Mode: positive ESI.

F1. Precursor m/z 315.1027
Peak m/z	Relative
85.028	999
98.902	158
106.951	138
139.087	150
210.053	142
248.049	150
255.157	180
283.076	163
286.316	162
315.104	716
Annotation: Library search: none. No formula scored well. Mass differences fit CH4O to 283.076. Fragments with one fitting formula: 139.087 C7H11N2O+, 85.028 C4H5O2+.

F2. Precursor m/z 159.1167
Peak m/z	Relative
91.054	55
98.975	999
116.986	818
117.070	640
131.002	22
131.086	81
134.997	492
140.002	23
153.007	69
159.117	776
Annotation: Best ion formula, uncertain: C12H15+. This spectrum alone may not be enough to confirm it. Much of the strong signal is not assigned to this ion.

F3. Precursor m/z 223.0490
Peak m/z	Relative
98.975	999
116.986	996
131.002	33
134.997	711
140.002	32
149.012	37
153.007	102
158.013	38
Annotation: Probably not a sample metabolite as such: calcium adduct ion, CaC6H15O6+.

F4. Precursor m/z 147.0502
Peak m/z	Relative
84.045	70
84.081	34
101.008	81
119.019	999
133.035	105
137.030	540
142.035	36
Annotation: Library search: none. No formula scored well. Mass differences fit C2H4 to 119.019.

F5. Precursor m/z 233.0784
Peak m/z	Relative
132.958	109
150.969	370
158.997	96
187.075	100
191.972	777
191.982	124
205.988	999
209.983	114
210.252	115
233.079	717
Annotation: Ion formula C11H14NaO4+; adduct and structure open. This ion alone may not settle the call. Much of the strong signal is not assigned to this ion.

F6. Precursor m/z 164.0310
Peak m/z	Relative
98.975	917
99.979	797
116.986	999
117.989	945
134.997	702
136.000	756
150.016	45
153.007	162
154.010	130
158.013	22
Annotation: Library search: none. No formula scored well. Mass differences fit C2H4 to 136.000, C2H6O to 117.989.

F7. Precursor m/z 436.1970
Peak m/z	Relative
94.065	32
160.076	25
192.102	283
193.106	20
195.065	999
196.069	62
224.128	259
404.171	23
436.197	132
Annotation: C22H30NO8+; most likely C22H29NO8 as [M+H]+. No structure assigned.
Peak assignments: 436.197 C22H30NO8+ (precursor) | 224.128 C12H18NO3+ | 195.065 C10H11O4+ | 192.102 C11H14NO2+

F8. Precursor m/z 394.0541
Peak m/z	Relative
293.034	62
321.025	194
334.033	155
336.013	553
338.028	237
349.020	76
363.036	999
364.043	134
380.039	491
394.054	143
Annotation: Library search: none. Formula candidates: C18H13NNaO8+ (89% of fragment height). Mass differences fit CH2O to 364.043, C2H4O2 to 334.033.

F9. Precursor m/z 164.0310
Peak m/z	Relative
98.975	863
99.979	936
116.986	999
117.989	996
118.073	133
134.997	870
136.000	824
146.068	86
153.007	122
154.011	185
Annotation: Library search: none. No formula scored well. Mass differences fit C2H4 to 136.000, C2H6O to 117.989.

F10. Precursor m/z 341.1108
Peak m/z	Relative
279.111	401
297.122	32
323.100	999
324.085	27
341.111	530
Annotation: Best ion formula, uncertain: C16H18N2NaO5+.
Peak assignments: 341.111 C16H18N2NaO5+ (precursor) | 323.100 C16H16N2NaO4+ (H2O lost) | 279.111 C15H16N2NaO2+ (CH2O3 lost)

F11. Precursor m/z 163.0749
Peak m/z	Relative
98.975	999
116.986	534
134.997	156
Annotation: Probably not a sample metabolite as such: calcium adduct ion, CaC4H15N2O2+.

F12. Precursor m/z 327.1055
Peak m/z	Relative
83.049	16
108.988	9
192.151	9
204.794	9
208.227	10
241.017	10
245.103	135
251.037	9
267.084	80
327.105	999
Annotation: Best ion formula, uncertain: C13H20NaO8+.
Peak assignments: 327.105 C13H20NaO8+ (precursor) | 267.084 C11H16NaO6+ (C2H4O2 lost) | 245.103 C11H17O6+ (C2H3NaO2 lost) | 83.049 C5H7O+
Possible structures for C13H20O8 [M+Na]+ (probability): Pentaerythritol tetraacetate, CC(=O)OCC(COC(C)=O)(COC(C)=O)COC(C)=O 29% | 2,3,4-triacetyloxypentyl acetate, CC(=O)OCC(OC(C)=O)C(OC(C)=O)C(C)OC(C)=O 13% | something else 58%

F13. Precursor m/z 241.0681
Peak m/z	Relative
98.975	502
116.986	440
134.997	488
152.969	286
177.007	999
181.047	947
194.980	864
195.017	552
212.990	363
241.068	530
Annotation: Ion formula C9H14NaO6+; adduct and structure open. Much of the strong signal is not assigned to this ion.

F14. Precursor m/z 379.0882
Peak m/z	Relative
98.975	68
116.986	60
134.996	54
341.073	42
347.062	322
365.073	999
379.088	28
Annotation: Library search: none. Formula candidates: C18H20ClN2O3S+ (100% of fragment height). Mass differences fit CH4O to 347.062.

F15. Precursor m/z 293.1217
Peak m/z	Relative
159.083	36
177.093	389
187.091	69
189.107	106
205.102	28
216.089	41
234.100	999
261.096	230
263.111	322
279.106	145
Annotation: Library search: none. No formula scored well. Mass differences fit CH2O to 263.111, CH4O to 261.096.

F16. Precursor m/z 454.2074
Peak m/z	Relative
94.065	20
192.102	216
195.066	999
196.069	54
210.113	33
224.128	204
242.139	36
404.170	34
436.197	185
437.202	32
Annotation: Best ion formula, uncertain: C22H32NO9+. This ion alone may not settle the call.
Peak assignments: 436.197 C22H30NO8+ (H2O lost) | 224.128 C12H18NO3+ | 195.066 C10H11O4+ | 192.102 C11H14NO2+

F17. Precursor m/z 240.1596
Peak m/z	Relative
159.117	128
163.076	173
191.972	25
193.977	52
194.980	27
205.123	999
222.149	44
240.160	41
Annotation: Likely 2-Hydroxyibuprofen, CC(C(=O)O)c1ccc(CC(C)(C)O)cc1 (C13H18O3, [M+NH4]+). Likely class: Phenylpropanoic acids.
Peak assignments: 240.160 C13H22NO3+ (precursor) | 222.149 C13H20NO2+ (H2O lost) | 205.123 C13H17O2+ (H2O + NH3 lost) | 163.076 C10H11O2+ (piece *Cc1ccc(C(C)C(=O)O)cc1) | 159.117 C12H15+ (CH7NO3 lost)
Possible structures for C13H18O3 [M+NH4]+ (probability): 2-Hydroxyibuprofen, CC(C(=O)O)c1ccc(CC(C)(C)O)cc1 79% | something else 21%

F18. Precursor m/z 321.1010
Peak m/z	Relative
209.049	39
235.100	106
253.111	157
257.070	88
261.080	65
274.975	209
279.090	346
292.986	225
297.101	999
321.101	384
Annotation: Likely metal adduct ion.

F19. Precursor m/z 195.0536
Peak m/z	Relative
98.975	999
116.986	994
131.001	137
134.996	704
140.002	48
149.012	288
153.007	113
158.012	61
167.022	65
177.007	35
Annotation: Probably not a sample metabolite as such: calcium adduct ion, CaC5H15O5+.

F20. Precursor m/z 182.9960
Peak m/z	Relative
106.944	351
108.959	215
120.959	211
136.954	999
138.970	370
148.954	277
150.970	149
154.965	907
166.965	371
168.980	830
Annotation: Likely inorganic or metal-containing ion.

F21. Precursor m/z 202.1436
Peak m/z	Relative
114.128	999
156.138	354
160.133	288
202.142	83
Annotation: Likely N-Acetylaminooctanoic acid, CCCCCCC(NC(C)=O)C(=O)O (C10H19NO3, [M+H]+).
Peak assignments: 202.142 C10H20NO3+ (precursor) | 160.133 C8H18NO2+ (C2H2O lost) | 156.138 C9H18NO+ (CH2O2 lost) | 114.128 C7H16N+ (C3H4O3 lost)
Possible structures for C10H19NO3 [M+H]+ (probability): N-Acetylaminooctanoic acid, CCCCCCC(NC(C)=O)C(=O)O 73% | something else 27%

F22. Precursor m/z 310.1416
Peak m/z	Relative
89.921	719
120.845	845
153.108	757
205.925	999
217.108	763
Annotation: Best ion formula, uncertain: C17H21NNaO3+. Much of the strong signal is not assigned to this ion.

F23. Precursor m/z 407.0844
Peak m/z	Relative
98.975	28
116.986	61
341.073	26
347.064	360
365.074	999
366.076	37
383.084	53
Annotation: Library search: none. Formula candidates: C17H19N4O4S2+ (64% of fragment height). Mass differences fit C2H2O to 365.074, C2H4O2 to 347.064.

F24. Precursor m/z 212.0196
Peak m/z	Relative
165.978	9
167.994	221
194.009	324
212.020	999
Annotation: Likely 2-(1,3-benzothiazol-2-ylsulfanyl)ethanol, OCCSc1nc2ccccc2s1 (C9H9NOS2, [M+H]+).
Peak assignments: 212.020 C9H10NOS2+ (precursor) | 194.009 C9H8NS2+ (H2O lost) | 167.994 C7H6NS2+ (C2H4O lost)
Possible structures for C9H9NOS2 [M+H]+ (probability): 2-(1,3-benzothiazol-2-ylsulfanyl)ethanol, OCCSc1nc2ccccc2s1 79% | something else 21%

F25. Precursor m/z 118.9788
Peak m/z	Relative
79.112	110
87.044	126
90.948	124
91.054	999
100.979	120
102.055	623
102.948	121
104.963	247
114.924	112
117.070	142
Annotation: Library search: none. No formula scored well. Mass differences fit C2H4 to 90.948.

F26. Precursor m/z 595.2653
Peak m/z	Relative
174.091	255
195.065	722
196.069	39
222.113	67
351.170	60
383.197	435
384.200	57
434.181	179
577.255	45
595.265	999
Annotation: [M+H]+ of C32H38N2O9; a weak lead is COC(=O)C1C(O)C(OC(=O)c2cc(OC)c(OC)c(OC)c2)CC2CN3CCc4c([nH]c5cc(OC)ccc45)C3CC21 or something close to it.
Peak assignments: 595.265 C32H39N2O9+ (precursor) | 577.255 C32H37N2O8+ (H2O lost) | 434.181 C22H28NO8+ | 383.197 C22H27N2O4+ | 351.170 C21H23N2O3+ | 222.113 C12H16NO3+ | 195.065 C10H11O4+ | 174.091 C11H12NO+
Possible structures for C32H38N2O9 [M+H]+ (probability): COC(=O)C1C(O)C(OC(=O)c2cc(OC)c(OC)c(OC)c2)CC2CN3CCc4c([nH]c5cc(OC)ccc45)C3CC21 28% | COC(=O)C1C2CC3c4[nH]c5cc(OC)ccc5c4CCN3CC2CC(O)C1OC(=O)c1cc(OC)c(OC)c(OC)c1 3% | something else 69%

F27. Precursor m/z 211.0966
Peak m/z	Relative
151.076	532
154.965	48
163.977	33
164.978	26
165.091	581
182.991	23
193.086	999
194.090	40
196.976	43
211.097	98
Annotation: [M+H]+ of C11H14O4; a weak lead is 3-(3,5-dimethoxyphenyl)propanoic acid, COc1cc(CCC(=O)O)cc(OC)c1 or something close to it.
Peak assignments: 211.097 C11H15O4+ (precursor) | 193.086 C11H13O3+ (H2O lost) | 165.091 C10H13O2+ (CH2O2 lost) | 151.076 C9H11O2+ (C2H4O2 lost)
Possible structures for C11H14O4 [M+H]+ (probability): 3-(3,5-dimethoxyphenyl)propanoic acid, COc1cc(CCC(=O)O)cc(OC)c1 38% | something else 62%

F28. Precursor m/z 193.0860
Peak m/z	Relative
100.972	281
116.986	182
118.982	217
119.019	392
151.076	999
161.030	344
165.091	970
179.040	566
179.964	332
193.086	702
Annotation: Best ion formula, uncertain: C11H13O3+. Much of the strong signal is not assigned to this ion.

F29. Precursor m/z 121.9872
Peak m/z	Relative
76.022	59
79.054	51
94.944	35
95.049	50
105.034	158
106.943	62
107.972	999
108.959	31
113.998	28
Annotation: Likely inorganic or metal-containing ion.

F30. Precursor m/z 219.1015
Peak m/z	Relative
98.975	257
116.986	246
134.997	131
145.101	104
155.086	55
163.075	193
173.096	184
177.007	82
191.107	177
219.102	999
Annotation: Ion formula C13H15O3+; adduct and structure open.

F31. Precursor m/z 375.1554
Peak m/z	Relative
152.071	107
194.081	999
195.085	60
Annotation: C19H23N2O6+; most likely C19H22N2O6 as [M+H]+. No structure assigned.
Peak assignments: 194.081 C10H12NO3+ | 152.071 C8H10NO2+
Possible structures for C19H22N2O6 [M+H]+ (probability): Cc1c(C=O)[nH]c(Cc2[nH]c(C=O)c(C)c2CCC(=O)O)c1CCC(=O)O 46% | Cc1c(Cc2[nH]c(C=O)c(CCC(=O)O)c2C)[nH]c(C=O)c1CCC(=O)O (in silico) 3% | something else 51%

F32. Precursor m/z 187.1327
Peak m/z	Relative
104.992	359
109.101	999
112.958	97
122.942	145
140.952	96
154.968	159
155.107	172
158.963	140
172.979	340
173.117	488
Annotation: C10H19O3+; most likely C10H18O3 as [M+H]+. No structure assigned.
Peak assignments: 173.117 C9H17O3+ (CH2 lost) | 155.107 C9H15O2+ (CH4O lost) | 109.101 C8H13+ (C2H6O3 lost)

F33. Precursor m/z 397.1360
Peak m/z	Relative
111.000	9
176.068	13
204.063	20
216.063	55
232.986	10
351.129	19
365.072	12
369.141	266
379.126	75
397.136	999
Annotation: C19H22N2NaO6+; most likely C19H22N2O6 as [M+Na]+. No structure assigned. This ion alone may not settle the call.
Peak assignments: 397.136 C19H22N2NaO6+ (precursor) | 379.126 C19H20N2NaO5+ (H2O lost) | 369.141 C18H22N2NaO5+ (CO lost) | 216.063 C10H11NNaO3+ | 204.063 C9H11NNaO3+ | 176.068 C8H11NNaO2+

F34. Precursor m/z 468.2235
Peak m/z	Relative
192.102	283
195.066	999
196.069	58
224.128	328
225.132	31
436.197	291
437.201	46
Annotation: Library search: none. No formula scored well. Mass differences fit CH4O to 436.197.
